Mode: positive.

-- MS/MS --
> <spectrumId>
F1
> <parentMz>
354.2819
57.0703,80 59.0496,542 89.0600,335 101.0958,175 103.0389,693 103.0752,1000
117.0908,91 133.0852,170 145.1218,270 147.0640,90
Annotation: By mass alone: 145.1218 C8H17O2+, 117.0908 C6H13O2+, 103.0752 C5H11O2+, 103.0389 C4H7O3+, 101.0958 C6H13O+, 89.0600 C4H9O2+, 59.0496 C3H7O+, 57.0703 C4H9+. Observed at 12.7 min.

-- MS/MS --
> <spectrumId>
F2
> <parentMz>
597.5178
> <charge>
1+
70.0655,286(C4H8N+) 115.0864,1000(C5H11N2O+) 116.0704,79(C5H10NO2+) 319.2725,84 337.2835,161(C20H37N2O2+) 338.2673,84(C20H36NO3+)
351.2981,79 352.2833,47(C21H38NO3+) 355.2936,95(C20H39N2O3+) 369.3097,42(C21H41N2O3+)
Annotation: C35H69N2O5+; most likely C35H68N2O5 as [M+H]+. No structure assigned. Observed at 14.2 min.
Possible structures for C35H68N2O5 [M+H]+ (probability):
- CCCCCCCCCCCCC(CC(=O)NC(CCCN)C(=O)O)OC(=O)CCCCCCCCCCCC(C)C (in silico) (10%)
- CC(C)CCCCCCCCCCCC(=O)OC(CCCCCCCCCC(C)C)CC(=O)NC(CCCN)C(=O)O (in silico) (5%)
- CCCCCCCCCCCCCCC(=O)OC(CCCCCCC)CCCCCCC(=O)NC(CCCN)C(=O)O (3%)
- 5-amino-2-(9-undecanoyloxynonadecanoylamino)pentanoic acid, CCCCCCCCCCC(=O)OC(CCCCCCCCCC)CCCCCCCC(=O)NC(CCCN)C(=O)O (3%)
- not listed (79%)

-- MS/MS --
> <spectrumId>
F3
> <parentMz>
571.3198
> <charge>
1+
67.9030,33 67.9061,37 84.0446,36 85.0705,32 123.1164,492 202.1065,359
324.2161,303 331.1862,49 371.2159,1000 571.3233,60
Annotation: By mass alone: 123.1164 C9H15+. Ranked ion formulas (unconfirmed): C28H47N2O10+, score 0.39. Observed at 14.9 min.

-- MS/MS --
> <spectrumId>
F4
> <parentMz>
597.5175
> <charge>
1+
70.0655,265(C4H8N+) 115.0864,1000(C5H11N2O+) 116.0704,69(C5H10NO2+) 319.2714,73 333.2867,36 337.2833,162(C20H37N2O2+)
338.2681,80(C20H36NO3+) 351.2993,69(C21H39N2O2+) 355.2936,94(C20H39N2O3+) 369.3093,39
Annotation: C35H69N2O5+; most likely C35H68N2O5 as [M+H]+. No structure assigned. Likely class: Carboxylic acids and derivatives. Observed at 15.9 min.
Possible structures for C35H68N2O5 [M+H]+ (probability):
- CCCCCCCCCCCCC(CC(=O)NC(CCCN)C(=O)O)OC(=O)CCCCCCCCCCCC(C)C (in silico) (10%)
- CC(C)CCCCCCCCCCCC(=O)OC(CCCCCCCCCC(C)C)CC(=O)NC(CCCN)C(=O)O (in silico) (5%)
- CCCCCCCCCCCCCCC(=O)OC(CCCCCCC)CCCCCCC(=O)NC(CCCN)C(=O)O (3%)
- 5-amino-2-(9-undecanoyloxynonadecanoylamino)pentanoic acid, CCCCCCCCCCC(=O)OC(CCCCCCCCCC)CCCCCCCC(=O)NC(CCCN)C(=O)O (3%)
- not listed (79%)

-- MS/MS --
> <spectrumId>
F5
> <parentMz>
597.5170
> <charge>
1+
70.0655,286(C4H8N+) 115.0864,1000(C5H11N2O+) 116.0703,59(C5H10NO2+) 319.2728,74(C20H35N2O+) 337.2834,158(C20H37N2O2+) 338.2670,73(C20H36NO3+)
351.2989,77(C21H39N2O2+) 355.2937,86(C20H39N2O3+) 357.3094,38 369.3091,39
Annotation: C35H69N2O5+; most likely C35H68N2O5 as [M+H]+. No structure assigned. Observed at 17.3 min.
Possible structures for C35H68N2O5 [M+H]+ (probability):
- CCCCCCCCCCCCC(CC(=O)NC(CCCN)C(=O)O)OC(=O)CCCCCCCCCCCC(C)C (in silico) (10%)
- CC(C)CCCCCCCCCCCC(=O)OC(CCCCCCCCCC(C)C)CC(=O)NC(CCCN)C(=O)O (in silico) (5%)
- CCCCCCCCCCCCCCC(=O)OC(CCCCCCC)CCCCCCC(=O)NC(CCCN)C(=O)O (3%)
- 5-amino-2-(9-undecanoyloxynonadecanoylamino)pentanoic acid, CCCCCCCCCCC(=O)OC(CCCCCCCCCC)CCCCCCCC(=O)NC(CCCN)C(=O)O (3%)
- not listed (79%)

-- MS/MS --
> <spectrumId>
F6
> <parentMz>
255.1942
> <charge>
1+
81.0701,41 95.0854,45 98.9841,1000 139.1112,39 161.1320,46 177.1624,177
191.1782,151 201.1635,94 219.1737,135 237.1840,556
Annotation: C15H27O3+; most likely C15H26O3 as [M+H]+. No structure assigned. Observed at 17.4 min.

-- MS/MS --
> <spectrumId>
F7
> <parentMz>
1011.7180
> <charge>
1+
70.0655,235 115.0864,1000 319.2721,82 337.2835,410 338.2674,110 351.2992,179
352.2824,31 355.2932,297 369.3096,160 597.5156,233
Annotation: By mass alone: 115.0864 C5H11N2O+, 70.0655 C4H8N+. Observed at 17.7 min.

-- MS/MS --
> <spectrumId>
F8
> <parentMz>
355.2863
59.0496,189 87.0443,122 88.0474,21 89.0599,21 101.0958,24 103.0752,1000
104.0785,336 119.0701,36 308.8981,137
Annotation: C17H40NO6+; most likely C17H36O6 as [M+NH4]+. No structure assigned. What was isolated is the M+1 isotope of that ion. Observed at 18.3 min.

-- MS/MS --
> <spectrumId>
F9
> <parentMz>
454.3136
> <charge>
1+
56.0501,69(C3H6N+) 100.0756,328(C5H10NO+) 138.1268,115(C9H16N+) 142.1220,977(C8H16NO+) 156.1375,625(C9H18NO+) 195.1369,193(C12H19O2+)
281.1730,77 314.1952,153(C16H28NO5+) 354.2261,1000(C19H32NO5+) 454.3137,636(C25H44NO6+ (precursor))
Annotation: C25H44NO6+; most likely C25H43NO6 as [M+H]+. No structure assigned. Observed at 18.5 min.

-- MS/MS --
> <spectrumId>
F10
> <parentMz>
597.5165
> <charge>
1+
70.0654,289(C4H8N+) 115.0864,1000(C5H11N2O+) 116.0704,67(C5H10NO2+) 133.0967,46(C5H13N2O2+) 319.2727,75(C20H35N2O+) 337.2832,178(C20H37N2O2+)
338.2672,76(C20H36NO3+) 351.2989,74(C21H39N2O2+) 355.2937,96(C20H39N2O3+) 369.3097,43(C21H41N2O3+)
Annotation: C35H69N2O5+; most likely C35H68N2O5 as [M+H]+. No structure assigned. Observed at 18.5 min.
Possible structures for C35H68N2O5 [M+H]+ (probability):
- CCCCCCCCCCCCC(CC(=O)NC(CCCN)C(=O)O)OC(=O)CCCCCCCCCCCC(C)C (in silico) (10%)
- CC(C)CCCCCCCCCCCC(=O)OC(CCCCCCCCCC(C)C)CC(=O)NC(CCCN)C(=O)O (in silico) (5%)
- CCCCCCCCCCCCCCC(=O)OC(CCCCCCC)CCCCCCC(=O)NC(CCCN)C(=O)O (3%)
- 5-amino-2-(9-undecanoyloxynonadecanoylamino)pentanoic acid, CCCCCCCCCCC(=O)OC(CCCCCCCCCC)CCCCCCCC(=O)NC(CCCN)C(=O)O (3%)
- not listed (79%)

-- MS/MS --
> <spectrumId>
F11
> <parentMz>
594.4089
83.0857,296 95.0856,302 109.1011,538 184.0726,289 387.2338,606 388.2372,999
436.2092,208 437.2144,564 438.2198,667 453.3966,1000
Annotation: Best ion formula, uncertain: C30H61NO8P+. Observed at 19.4 min.

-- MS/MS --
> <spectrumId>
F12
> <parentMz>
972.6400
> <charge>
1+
87.0441,366(C4H7O2+) 89.0598,1000(C4H9O2+) 121.0648,69(C8H9O+) 133.0854,429(C6H13O3+) 147.0798,183(C10H11O+) 149.0953,66(C10H13O+)
165.0896,51 177.1118,54(C8H17O4+) 233.1894,317(C16H25O+) 277.2150,293(C18H29O2+)
Annotation: Best ion formula, uncertain: C48H94NO18+. Observed at 19.5 min.
Possible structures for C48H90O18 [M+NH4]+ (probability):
- CC(C)(C)CC(C)(C)c1ccc(OCCOCCOCCOCCOCCOCCOCCOCCOCCOCCOCCOCCOCCOCCOCCOCCOCCO)cc1 (41%)
- CCCCCCCCc1ccc(OCCOCCOCCOCCOCCOCCOCCOCCOCCOCCOCCOCCOCCOCCOCCOCCOCCO)cc1 (9%)
- not listed (50%)

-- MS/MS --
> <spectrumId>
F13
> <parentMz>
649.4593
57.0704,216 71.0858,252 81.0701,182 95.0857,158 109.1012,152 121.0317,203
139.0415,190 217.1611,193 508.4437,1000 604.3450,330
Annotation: Composition C34H67NO8P+; not identified further. What was isolated is the M+1 isotope of that ion. Observed at 19.5 min.

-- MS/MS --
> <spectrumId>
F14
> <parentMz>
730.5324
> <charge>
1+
81.0701,272(C6H9+) 83.0858,222(C6H11+) 95.0856,295(C7H11+) 97.1010,100(C7H13+) 109.1010,117(C8H13+) 121.1010,102(C9H13+)
135.1161,99(C10H15+) 184.0727,670(C5H15NO4P+) 251.2354,123 589.5145,1000
Annotation: Best ion formula, uncertain: C40H77NO8P+. Likely class: Glycerophospholipids. A better scan would help confirm this. Observed at 19.5 min.

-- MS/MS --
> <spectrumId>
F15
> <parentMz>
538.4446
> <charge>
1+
76.0396,1000(C2H6NO2+) 83.0855,127(C6H11+) 95.0858,105(C7H11+) 109.1012,85(C8H13+) 121.1011,100(C9H13+) 123.1166,117(C9H15+)
135.1168,96(C10H15+) 205.1934,108 223.2053,302(C15H27O+) 298.2359,139
Annotation: Tentatively CCCCCC=CCCCCCCCC(=O)OC(CCCCCCC)CCCCCCC(=O)NCC(=O)O or a related isomer (C32H59NO5, [M+H]+). Observed at 19.5 min.

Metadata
Sample origin: Maribacter dokdonensis
Mass spectrometer: Q Exactive Plus
Preparation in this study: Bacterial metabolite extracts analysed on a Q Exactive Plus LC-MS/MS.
Material: bacterial metabolite extract
Setting: Wadden Sea isolate
Data set: microbeMASST submission MPI Bremen
MassIVE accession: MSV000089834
